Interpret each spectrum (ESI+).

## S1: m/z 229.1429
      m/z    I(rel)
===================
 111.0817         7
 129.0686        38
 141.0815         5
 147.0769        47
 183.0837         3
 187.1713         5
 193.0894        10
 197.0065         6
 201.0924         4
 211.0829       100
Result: Ion formula probably C12H21O4+. A better scan would help confirm this. Some main peaks are unassigned, so the spectrum may be mixed. Retention time: 10.1 min.

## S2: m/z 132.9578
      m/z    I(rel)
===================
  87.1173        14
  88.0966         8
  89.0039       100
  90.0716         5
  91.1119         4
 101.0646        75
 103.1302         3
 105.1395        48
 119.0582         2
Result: Reads as inorganic or metal-containing ion. A better scan would help confirm this. Confidence 0.57. Retention time: 10.0 min.

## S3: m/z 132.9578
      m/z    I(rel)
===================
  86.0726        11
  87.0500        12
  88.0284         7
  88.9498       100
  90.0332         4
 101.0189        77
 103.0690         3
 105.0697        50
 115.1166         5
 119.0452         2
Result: Reads as inorganic or metal-containing ion. A better scan would help confirm this. Confidence 0.73. Retention time: 10.1 min.

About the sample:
Organism: Homo sapiens
Instrument: LTQ Orbitrap Velos (Thermo Scientific)
Sample metadata: material: maternal plasma
Study: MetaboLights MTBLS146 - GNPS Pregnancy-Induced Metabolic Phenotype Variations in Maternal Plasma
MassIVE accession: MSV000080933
